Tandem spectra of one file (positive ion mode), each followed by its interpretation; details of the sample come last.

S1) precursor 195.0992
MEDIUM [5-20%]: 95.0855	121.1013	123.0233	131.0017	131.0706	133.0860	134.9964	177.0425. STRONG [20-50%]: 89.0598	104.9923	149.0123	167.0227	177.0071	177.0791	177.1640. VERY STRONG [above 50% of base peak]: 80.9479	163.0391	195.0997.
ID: Small ions: 133.0860 C6H13O3+, 131.0706 C6H11O3+, 95.0855 C7H11+, 89.0598 C4H9O2+. Possible markers: 89.0598 (polyethylene glycol unit). Formula: undetermined. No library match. RT = 2.4 min

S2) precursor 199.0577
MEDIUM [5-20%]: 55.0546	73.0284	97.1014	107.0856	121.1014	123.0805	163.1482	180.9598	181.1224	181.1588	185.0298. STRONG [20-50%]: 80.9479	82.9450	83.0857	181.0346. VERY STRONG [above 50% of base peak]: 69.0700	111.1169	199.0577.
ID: Ion formula probably C7H12NaO5+. RT = 2.4 min

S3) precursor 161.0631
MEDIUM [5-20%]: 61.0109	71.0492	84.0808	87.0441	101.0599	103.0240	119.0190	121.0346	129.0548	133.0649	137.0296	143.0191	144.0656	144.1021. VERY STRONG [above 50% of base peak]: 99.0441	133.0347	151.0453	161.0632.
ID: Small ions: 101.0599 C5H9O2+, 99.0441 C5H7O2+, 87.0441 C4H7O2+, 84.0808 C5H10N+, 71.0492 C4H7O+. Formula: undetermined. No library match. RT = 2.4 min

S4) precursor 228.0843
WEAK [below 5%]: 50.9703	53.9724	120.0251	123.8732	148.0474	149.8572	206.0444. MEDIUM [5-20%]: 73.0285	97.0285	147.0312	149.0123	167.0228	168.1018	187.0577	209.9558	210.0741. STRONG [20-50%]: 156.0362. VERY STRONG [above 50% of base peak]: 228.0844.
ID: Precursor loses H2O to 210.0741. Ion formula probably C8H15NNaO5+. The call may need more than this one scan. RT = 2.4 min

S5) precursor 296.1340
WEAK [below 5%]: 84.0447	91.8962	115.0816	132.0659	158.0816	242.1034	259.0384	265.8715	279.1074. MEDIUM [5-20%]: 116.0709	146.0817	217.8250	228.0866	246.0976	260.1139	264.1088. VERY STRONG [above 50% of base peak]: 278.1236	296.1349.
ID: Precursor loses H2O to 278.1236, CH4O to 264.1088, 2 H2O to 260.1139, C6H12O6 to 116.0709. Main product ions: 278.1236 C11H20NO7+, 260.1139 C11H18NO6+, 116.0709 C5H10NO2+. Likely formula C11H21NO8 ([M+H]+, ion C11H22NO8+). (p = 0.77). RT = 2.4 min

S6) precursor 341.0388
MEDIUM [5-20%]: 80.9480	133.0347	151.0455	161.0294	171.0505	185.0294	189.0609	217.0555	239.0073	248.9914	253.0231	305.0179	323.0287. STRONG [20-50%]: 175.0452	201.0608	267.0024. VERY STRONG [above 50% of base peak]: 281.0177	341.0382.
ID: Precursor loses H2O to 323.0287, 2 H2O to 305.0179, C2H4O2 to 281.0177. Formula: undetermined. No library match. RT = 2.4 min

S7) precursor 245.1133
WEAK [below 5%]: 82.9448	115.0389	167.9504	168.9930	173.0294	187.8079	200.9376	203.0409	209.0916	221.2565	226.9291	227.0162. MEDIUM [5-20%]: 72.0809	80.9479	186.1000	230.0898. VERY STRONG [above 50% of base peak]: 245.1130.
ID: Precursor loses 2 H2O to 209.0916. Assigned ions: 209.0916 C10H13N2O3+, 115.0389 C5H7O3+, 72.0809 C4H10N+. Composition C10H17N2O5+; not identified further. Likely class: Carboxylic acids and derivatives. (p = 0.99). RT = 2.4 min

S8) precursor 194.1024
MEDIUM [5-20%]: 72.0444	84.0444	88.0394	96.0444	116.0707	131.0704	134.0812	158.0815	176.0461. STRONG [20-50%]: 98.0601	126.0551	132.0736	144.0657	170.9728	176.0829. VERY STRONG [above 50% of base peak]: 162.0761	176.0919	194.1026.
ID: Precursor loses H2O to 176.0919, CH4O to 162.0761, 2 H2O to 158.0815, C2H4O2 to 134.0812. Small ions: 162.0761 C6H12NO4+, 134.0812 C5H12NO3+, 131.0704 C6H11O3+, 116.0707 C5H10NO2+, 88.0394 C3H6NO2+, 72.0444 C3H6NO+. Formula: undetermined. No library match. RT = 2.5 min

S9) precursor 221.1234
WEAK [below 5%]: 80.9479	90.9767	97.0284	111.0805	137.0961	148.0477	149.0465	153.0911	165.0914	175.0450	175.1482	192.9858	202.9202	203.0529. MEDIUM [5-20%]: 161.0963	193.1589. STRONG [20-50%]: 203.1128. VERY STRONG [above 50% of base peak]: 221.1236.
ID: Precursor loses H2O to 203.1128. Formula: undetermined. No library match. RT = 2.5 min

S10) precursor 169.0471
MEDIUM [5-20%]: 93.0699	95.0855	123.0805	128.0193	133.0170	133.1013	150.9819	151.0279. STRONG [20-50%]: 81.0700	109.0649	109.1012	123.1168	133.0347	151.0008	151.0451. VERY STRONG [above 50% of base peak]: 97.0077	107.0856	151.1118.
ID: Ion formula probably C6H10NaO4+. Much of the strong signal is not assigned to this ion. RT = 2.5 min

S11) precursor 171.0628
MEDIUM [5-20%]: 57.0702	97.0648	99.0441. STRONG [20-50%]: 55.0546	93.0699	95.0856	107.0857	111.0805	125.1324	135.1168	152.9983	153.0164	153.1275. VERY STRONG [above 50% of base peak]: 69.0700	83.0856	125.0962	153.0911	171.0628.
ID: Assigned ions: 99.0441 C5H7O2+, 97.0648 C6H9O+, 69.0700 C5H9+, 55.0546 C4H7+. Likely formula C6H12O4 ([M+Na]+, ion C6H12NaO4+). RT = 2.5 min

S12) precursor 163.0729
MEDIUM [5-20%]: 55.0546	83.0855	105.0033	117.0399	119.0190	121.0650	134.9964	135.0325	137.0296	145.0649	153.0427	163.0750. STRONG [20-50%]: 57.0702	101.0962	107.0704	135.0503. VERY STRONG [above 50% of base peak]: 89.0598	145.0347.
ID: Fragment formulas: 145.0649 C10H9O+, 55.0546 C4H7+. Ion formula probably C10H11O2+. RT = 2.5 min

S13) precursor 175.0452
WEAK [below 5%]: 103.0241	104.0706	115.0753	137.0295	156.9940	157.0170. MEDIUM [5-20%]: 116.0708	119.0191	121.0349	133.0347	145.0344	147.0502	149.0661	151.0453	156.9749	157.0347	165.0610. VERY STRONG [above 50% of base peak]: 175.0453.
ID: Precursor loses H2O to 157.0347, CO to 147.0502, CH2O to 145.0344, C2H2O to 133.0347. Small ions: 104.0706 C4H10NO2+. Formula: undetermined. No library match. RT = 2.5 min

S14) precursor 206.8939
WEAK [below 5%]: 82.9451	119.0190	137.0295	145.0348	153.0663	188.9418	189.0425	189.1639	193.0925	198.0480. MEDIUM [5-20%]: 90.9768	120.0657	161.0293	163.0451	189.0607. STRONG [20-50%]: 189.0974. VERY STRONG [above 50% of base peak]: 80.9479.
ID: Likely salt cluster ion: CHO2Cl2Na4+. (p = 0.93). RT = 2.5 min

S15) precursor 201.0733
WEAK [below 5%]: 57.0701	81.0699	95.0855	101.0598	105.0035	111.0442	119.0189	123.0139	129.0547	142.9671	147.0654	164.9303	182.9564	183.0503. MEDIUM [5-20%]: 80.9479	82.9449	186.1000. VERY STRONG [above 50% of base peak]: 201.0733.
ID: Fragments: 147.0654 C6H11O4+, 129.0547 C6H9O3+, 111.0442 C6H7O2+, 101.0598 C5H9O2+. Ion formula probably C7H14NaO5+. RT = 2.5 min

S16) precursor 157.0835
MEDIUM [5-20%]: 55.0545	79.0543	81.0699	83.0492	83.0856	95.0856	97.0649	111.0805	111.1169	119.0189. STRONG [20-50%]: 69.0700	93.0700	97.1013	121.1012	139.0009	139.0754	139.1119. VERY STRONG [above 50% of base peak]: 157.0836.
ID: Assigned ions: 97.0649 C6H9O+, 83.0856 C6H11+, 69.0700 C5H9+. Likely formula C6H14O3 ([M+Na]+, ion C6H14NaO3+). RT = 2.5 min

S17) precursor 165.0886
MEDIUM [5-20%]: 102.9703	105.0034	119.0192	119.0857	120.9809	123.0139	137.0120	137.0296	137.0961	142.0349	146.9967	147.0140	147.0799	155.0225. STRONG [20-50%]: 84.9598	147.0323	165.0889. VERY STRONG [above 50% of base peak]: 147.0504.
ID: Formula: undetermined. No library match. RT = 2.5 min

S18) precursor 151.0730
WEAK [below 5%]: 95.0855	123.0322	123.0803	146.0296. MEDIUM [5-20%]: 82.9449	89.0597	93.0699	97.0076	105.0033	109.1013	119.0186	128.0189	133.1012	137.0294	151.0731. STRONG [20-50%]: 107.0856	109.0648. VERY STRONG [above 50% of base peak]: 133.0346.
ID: Small ions: 109.0648 C7H9O+, 89.0597 C4H9O2+. Formula: undetermined. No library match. RT = 2.5 min

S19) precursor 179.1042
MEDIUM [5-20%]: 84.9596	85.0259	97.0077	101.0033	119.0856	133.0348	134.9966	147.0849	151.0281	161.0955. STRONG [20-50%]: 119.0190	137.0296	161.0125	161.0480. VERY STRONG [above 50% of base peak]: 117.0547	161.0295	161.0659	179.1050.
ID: Composition C9H16NaO2+; not identified further. This ion alone may not settle the call. RT = 2.6 min

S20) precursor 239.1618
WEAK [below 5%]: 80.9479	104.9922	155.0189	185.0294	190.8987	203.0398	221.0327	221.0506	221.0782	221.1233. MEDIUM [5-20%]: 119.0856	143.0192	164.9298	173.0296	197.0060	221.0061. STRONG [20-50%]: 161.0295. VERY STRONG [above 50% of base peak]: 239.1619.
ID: Ion formula probably C12H24NaO3+. This ion alone may not settle the call. RT = 2.6 min

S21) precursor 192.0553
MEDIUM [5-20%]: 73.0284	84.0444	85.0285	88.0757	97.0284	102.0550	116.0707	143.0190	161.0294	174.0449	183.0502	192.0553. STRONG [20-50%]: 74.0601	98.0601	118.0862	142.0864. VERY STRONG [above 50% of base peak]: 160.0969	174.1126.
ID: Small ions: 118.0862 C5H12NO2+, 116.0707 C5H10NO2+, 102.0550 C4H8NO2+, 98.0601 C5H8NO+, 97.0284 C5H5O2+, 88.0757 C4H10NO+, 85.0285 C4H5O2+, 74.0601 C3H8NO+. Formula: undetermined. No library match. RT = 2.6 min

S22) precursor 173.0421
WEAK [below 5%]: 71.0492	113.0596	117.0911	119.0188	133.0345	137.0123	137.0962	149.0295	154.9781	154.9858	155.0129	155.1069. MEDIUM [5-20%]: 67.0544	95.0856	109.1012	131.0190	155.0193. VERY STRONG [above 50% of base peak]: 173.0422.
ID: Small ions: 71.0492 C4H7O+. Formula: undetermined. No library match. RT = 2.6 min

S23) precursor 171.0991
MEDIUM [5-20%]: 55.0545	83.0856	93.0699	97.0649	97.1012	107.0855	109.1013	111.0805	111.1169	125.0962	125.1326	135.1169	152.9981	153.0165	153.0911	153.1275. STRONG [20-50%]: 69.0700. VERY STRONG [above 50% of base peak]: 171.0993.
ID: Small ions: 97.0649 C6H9O+. Formula: undetermined. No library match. RT = 2.6 min

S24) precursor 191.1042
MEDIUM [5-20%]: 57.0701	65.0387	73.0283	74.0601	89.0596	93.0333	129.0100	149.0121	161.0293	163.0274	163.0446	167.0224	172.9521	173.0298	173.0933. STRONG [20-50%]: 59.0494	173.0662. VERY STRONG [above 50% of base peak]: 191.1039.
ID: Precursor loses H2O to 173.0933. Peaks explained: 93.0333 C6H5O+, 73.0283 C3H5O2+, 59.0494 C3H7O+. Ion formula probably C10H16NaO2+. RT = 2.6 min

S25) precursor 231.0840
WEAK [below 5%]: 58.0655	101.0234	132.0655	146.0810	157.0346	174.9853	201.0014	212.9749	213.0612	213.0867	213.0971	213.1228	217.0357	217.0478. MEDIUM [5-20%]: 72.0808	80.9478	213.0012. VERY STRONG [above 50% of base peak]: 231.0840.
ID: Small ions: 72.0808 C4H10N+, 58.0655 C3H8N+. Formula: undetermined. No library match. RT = 2.6 min

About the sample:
Source given for the study: environmental samples
Method: laboratory 24
Extract: PPL solid-phase extraction
Material: algae extract 15% in marine DOM
Title: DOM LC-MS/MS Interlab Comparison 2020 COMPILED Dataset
